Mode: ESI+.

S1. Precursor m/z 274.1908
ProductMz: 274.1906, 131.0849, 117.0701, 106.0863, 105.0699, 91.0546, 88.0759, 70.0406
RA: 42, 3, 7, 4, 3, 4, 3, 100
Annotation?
Tentative formulas, best first: C16H24N3O+ (score 0.78, explains 85%). The first would be C16H23N3O as [M+H]+. Assuming C16H24N3O+: fragment formulas: 117.0701 C9H9+, 91.0546 C7H7+. Energy setting: 27.5.

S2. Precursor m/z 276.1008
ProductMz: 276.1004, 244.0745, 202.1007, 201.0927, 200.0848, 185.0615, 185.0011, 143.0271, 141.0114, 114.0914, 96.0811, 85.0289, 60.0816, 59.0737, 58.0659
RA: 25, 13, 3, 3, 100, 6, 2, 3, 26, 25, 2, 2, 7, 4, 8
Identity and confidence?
Tentative formulas, best first: C10H18N3O4S+ (score 0.56, explains 82%). The first would be C10H17N3O4S as [M+H]+. Assuming C10H18N3O4S+: fragments: 244.0745 C9H14N3O3S+, 200.0848 C8H14N3OS+, 141.0114 C5H5N2OS+, 114.0914 C6H12NO+, 60.0816 C3H10N+, 58.0659 C3H8N+. Neutral losses: CH4O to 244.0745. Energy setting: 27.5.

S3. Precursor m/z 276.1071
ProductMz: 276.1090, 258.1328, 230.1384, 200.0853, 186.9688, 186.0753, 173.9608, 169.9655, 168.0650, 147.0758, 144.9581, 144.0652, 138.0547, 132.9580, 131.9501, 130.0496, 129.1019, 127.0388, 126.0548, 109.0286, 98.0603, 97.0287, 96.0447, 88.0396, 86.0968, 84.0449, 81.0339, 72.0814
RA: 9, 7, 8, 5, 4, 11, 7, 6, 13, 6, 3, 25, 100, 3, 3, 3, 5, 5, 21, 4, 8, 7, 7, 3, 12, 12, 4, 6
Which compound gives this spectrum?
[M+H-H2O]+ of C11H19NO8, probably N-Acetylmuramic Acid, CC(=O)NC1C(O)OC(CO)C(O)C1OC(C)C(=O)O. Likely class: Organooxygen compounds. Estimated probability 0.74. Energy setting: 27.5.
Chance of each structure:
N-Acetylmuramic Acid, CC(=O)NC1C(O)OC(CO)C(O)C1OC(C)C(=O)O as [M+H-H2O]+: 0.74
CC(O)=NC1C2OCC(O2)C(O)C1OC(C)C(=O)O as [M+H]+: 0.13
not listed: 0.13
Peak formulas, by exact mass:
72.0814 C4H10N+
81.0339 C5H5O+
84.0449 C4H6NO+
86.0968 C5H12N+
96.0447 C5H6NO+
97.0287 C5H5O2+
98.0603 C5H8NO+
109.0286 C6H5O2+
126.0548 C6H8NO2+
127.0388 C6H7O3+
138.0547 C7H8NO2+
144.0652 C6H10NO3+
168.0650 C8H10NO3+
186.0753 C8H12NO4+ loss of C3H6O3
276.1090 C11H18NO7+ precursor

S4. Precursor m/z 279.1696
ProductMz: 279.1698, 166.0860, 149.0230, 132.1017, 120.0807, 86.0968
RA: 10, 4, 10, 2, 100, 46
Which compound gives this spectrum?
Tentatively H-Ile-Phe, CCC(C)C(N)C(=O)NC(Cc1ccccc1)C(=O)O or a related isomer (C15H22N2O3, [M+H]+). Likely class: Carboxylic acids and derivatives. Estimated probability 0.64. Energy setting: 27.5.
Chance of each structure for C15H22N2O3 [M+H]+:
H-Leu-Phe-OH, CC(C)CC(N)C(=O)NC(Cc1ccccc1)C(=O)O: 0.12
H-Phe-Leu-OH, CC(C)CC(NC(=O)C(N)Cc1ccccc1)C(=O)O: 0.06
H-Ile-Phe, CCC(C)C(N)C(=O)NC(Cc1ccccc1)C(=O)O: 0.05
Phenylalanylisoleucine, CCC(C)C(NC(=O)C(N)Cc1ccccc1)C(=O)O: 0.03
not listed: 0.74
Peak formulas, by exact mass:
86.0968 C5H12N+
120.0807 C8H10N+
149.0230 C8H5O3+
279.1698 C15H23N2O3+ precursor

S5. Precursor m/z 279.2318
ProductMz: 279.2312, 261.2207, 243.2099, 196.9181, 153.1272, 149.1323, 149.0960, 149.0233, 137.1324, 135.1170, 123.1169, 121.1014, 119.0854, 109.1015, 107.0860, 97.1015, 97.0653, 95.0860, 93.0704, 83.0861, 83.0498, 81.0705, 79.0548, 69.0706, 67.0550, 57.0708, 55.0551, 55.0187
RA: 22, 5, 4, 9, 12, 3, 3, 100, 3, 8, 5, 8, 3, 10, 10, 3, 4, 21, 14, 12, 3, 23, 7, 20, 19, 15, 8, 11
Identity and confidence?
Composition C18H31O2+; not identified further. Likely class: Fatty Acyls. Estimated probability 1.00. Energy setting: 27.5.
Peak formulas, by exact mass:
55.0187 C3H3O+
55.0551 C4H7+
57.0708 C4H9+
67.0550 C5H7+
69.0706 C5H9+
79.0548 C6H7+
81.0705 C6H9+
83.0861 C6H11+
93.0704 C7H9+
95.0860 C7H11+
107.0860 C8H11+
109.1015 C8H13+
121.1014 C9H13+
123.1169 C9H15+
135.1170 C10H15+
153.1272 C10H17O+
261.2207 C18H29O+ loss of H2O
279.2312 C18H31O2+ precursor

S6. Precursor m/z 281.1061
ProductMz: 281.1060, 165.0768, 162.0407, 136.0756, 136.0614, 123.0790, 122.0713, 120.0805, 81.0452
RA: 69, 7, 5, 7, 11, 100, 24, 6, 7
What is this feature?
Tentative composition C12H17N4O2S+. Estimated probability 0.58. Energy setting: 27.5.
Chance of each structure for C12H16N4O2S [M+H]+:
Cc1ncc(Cn2c(C)c(CCO)sc2=O)c(N)n1: 0.44
not listed: 0.56
Peak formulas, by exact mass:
81.0452 C4H5N2+
120.0805 C8H10N+
122.0713 C6H8N3+
123.0790 C6H9N3+•
136.0756 C8H10NO+
165.0768 C7H9N4O+
281.1060 C12H17N4O2S+ precursor

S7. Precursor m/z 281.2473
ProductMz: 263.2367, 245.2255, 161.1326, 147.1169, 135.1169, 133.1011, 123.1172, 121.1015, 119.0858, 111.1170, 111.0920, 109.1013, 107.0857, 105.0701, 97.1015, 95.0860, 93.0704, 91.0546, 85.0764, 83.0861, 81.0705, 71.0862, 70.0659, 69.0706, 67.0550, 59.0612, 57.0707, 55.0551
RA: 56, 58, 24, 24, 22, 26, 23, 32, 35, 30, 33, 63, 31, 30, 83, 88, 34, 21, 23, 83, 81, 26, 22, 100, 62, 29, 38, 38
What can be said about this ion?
Neutral losses: H2O to 263.2367, 2 H2O to 245.2255. Low-mass fragments fit 135.1169 C10H15+, 123.1172 C9H15+, 121.1015 C9H13+, 111.1170 C8H15+, 109.1013 C8H13+, 107.0857 C8H11+, 97.1015 C7H13+, 95.0860 C7H11+, 93.0704 C7H9+, 83.0861 C6H11+, 81.0705 C6H9+, 71.0862 C5H11+, 69.0706 C5H9+. Energy setting: 27.5.

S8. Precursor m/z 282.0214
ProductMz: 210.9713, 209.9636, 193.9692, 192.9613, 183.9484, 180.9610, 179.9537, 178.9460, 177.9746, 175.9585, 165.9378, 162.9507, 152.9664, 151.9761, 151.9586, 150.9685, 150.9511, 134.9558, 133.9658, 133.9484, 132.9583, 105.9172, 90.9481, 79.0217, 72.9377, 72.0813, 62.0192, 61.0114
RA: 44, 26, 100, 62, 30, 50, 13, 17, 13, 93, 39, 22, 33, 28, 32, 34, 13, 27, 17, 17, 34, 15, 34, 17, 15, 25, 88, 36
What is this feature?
Reads as inorganic or metal-containing ion. Estimated probability 0.65. Energy setting: 27.5.

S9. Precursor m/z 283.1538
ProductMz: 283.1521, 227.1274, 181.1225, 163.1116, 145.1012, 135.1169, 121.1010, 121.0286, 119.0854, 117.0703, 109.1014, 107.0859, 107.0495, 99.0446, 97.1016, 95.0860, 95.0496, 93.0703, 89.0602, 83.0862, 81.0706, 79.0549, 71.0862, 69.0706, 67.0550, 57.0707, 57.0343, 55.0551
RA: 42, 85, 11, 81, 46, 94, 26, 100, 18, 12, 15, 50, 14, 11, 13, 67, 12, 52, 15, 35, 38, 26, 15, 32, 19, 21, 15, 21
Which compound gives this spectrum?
Likely formula C15H22O5 ([M+H]+, ion C15H23O5+). Estimated probability 0.79. Energy setting: 27.5.
Peak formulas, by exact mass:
55.0551 C4H7+
57.0343 C3H5O+
57.0707 C4H9+
67.0550 C5H7+
69.0706 C5H9+
71.0862 C5H11+
79.0549 C6H7+
81.0706 C6H9+
83.0862 C6H11+
89.0602 C4H9O2+
93.0703 C7H9+
95.0496 C6H7O+
95.0860 C7H11+
97.1016 C7H13+
99.0446 C5H7O2+
107.0495 C7H7O+
107.0859 C8H11+
109.1014 C8H13+
117.0703 C9H9+
119.0854 C9H11+
121.0286 C7H5O2+
121.1010 C9H13+
135.1169 C10H15+
145.1012 C11H13+
163.1116 C11H15O+
181.1225 C11H17O2+
227.1274 C12H19O4+ loss of C3H4O
283.1521 C15H23O5+ precursor

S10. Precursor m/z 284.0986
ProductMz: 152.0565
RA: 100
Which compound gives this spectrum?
Tentatively Guanosine, Nc1nc2c(ncn2C2OC(CO)C(O)C2O)c(=O)[nH]1 or a related isomer (C10H13N5O5, [M+H]+). Likely class: Purine nucleosides. Estimated probability 0.57. Energy setting: 27.5.
Chance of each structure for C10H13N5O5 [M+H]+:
Guanosine, Nc1nc2c(ncn2C2OC(CO)C(O)C2O)c(=O)[nH]1: 0.21
not listed: 0.79
Peak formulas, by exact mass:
152.0565 C5H6N5O+

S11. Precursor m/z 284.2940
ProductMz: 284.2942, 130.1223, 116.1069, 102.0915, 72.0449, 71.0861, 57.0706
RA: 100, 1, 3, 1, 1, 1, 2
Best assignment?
Tentatively N,N-dimethylhexadecanamide, CCCCCCCCCCCCCCCC(=O)N(C)C or a related isomer (C18H37NO, [M+H]+). Likely class: Fatty Acyls. Estimated probability 0.61. Energy setting: 27.5.
Chance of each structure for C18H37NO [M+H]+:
N,N-dimethylhexadecanamide, CCCCCCCCCCCCCCCC(=O)N(C)C: 0.61
not listed: 0.39
Peak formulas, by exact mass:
57.0706 C4H9+
71.0861 C5H11+
72.0449 C3H6NO+
102.0915 C5H12NO+
116.1069 C6H14NO+
130.1223 C7H16NO+
284.2942 C18H38NO+ precursor

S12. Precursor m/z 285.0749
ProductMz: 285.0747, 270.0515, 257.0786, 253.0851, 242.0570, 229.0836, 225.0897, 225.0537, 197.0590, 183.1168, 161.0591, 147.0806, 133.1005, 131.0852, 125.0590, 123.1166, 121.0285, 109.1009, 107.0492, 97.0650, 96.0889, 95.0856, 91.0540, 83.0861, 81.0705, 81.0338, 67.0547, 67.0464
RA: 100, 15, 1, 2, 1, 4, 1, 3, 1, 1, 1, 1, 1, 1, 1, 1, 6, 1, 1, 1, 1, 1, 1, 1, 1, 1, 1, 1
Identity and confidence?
Likely formula C16H12O5 ([M+H]+, ion C16H13O5+). Estimated probability 0.86. Energy setting: 27.5.
Chance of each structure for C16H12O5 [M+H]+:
Glycitein, COc1cc2c(=O)c(-c3ccc(O)cc3)coc2cc1O: 0.20
not listed: 0.80
Peak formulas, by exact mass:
67.0547 C5H7+
81.0338 C5H5O+
91.0540 C7H7+
107.0492 C7H7O+
121.0285 C7H5O2+
161.0591 C10H9O2+
197.0590 C13H9O2+ loss of C3H4O3
270.0515 C15H10O5+•
285.0747 C16H13O5+ precursor

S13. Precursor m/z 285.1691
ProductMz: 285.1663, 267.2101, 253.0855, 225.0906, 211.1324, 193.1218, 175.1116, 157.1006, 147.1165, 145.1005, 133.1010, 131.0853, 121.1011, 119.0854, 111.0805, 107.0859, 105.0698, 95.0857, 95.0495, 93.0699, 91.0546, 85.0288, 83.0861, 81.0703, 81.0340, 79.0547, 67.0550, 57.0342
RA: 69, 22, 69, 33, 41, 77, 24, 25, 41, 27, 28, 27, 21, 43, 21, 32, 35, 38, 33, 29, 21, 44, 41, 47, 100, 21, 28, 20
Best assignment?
Low-mass fragments fit 147.1165 C11H15+, 133.1010 C10H13+, 121.1011 C9H13+, 119.0854 C9H11+, 111.0805 C7H11O+, 107.0859 C8H11+, 105.0698 C8H9+, 95.0857 C7H11+, 95.0495 C6H7O+, 93.0699 C7H9+, 91.0546 C7H7+, 85.0288 C4H5O2+, 83.0861 C6H11+, 81.0703 C6H9+, 81.0340 C5H5O+, 79.0547 C6H7+, 67.0550 C5H7+, 57.0342 C3H5O+. Energy setting: 27.5.

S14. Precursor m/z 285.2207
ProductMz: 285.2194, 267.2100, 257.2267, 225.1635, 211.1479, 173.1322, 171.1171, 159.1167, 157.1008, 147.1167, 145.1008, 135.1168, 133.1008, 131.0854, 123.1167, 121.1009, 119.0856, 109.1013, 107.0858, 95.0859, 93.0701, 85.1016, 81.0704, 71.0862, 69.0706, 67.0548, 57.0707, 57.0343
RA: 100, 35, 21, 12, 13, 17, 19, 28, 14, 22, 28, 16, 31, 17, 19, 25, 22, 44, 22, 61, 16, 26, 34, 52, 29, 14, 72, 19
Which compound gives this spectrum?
Neutral losses: H2O to 267.2100, CO to 257.2267. Low-mass fragments fit 173.1322 C13H17+, 171.1171 C13H15+, 159.1167 C12H15+, 157.1008 C12H13+, 147.1167 C11H15+, 145.1008 C11H13+, 135.1168 C10H15+, 133.1008 C10H13+, 131.0854 C10H11+, 123.1167 C9H15+, 121.1009 C9H13+, 119.0856 C9H11+, 109.1013 C8H13+, 107.0858 C8H11+, 95.0859 C7H11+, 93.0701 C7H9+, 85.1016 C6H13+, 81.0704 C6H9+, 71.0862 C5H11+, 69.0706 C5H9+, 67.0548 C5H7+. Energy setting: 27.5.

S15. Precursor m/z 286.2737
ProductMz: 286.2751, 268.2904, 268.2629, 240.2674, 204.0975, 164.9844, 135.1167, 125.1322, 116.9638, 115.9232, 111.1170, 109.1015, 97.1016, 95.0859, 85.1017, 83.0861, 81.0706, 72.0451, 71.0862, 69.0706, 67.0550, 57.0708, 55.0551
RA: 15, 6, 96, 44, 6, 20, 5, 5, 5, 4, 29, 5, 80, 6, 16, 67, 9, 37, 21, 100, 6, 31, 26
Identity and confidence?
Tentative composition C17H36NO2+. The call may need more than this one scan. Estimated probability 0.78. Energy setting: 27.5.
Peak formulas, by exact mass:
55.0551 C4H7+
57.0708 C4H9+
67.0550 C5H7+
69.0706 C5H9+
71.0862 C5H11+
72.0451 C3H6NO+
81.0706 C6H9+
83.0861 C6H11+
85.1017 C6H13+
95.0859 C7H11+
97.1016 C7H13+
109.1015 C8H13+
111.1170 C8H15+
125.1322 C9H17+
135.1167 C10H15+
268.2629 C17H34NO+ loss of H2O
286.2751 C17H36NO2+ precursor

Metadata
Source given for the study: Oryza sativa
MS platform: Q Exactive
Data set: Reference metabolome of Oryza sativa, several tissues, redundant spectra removed
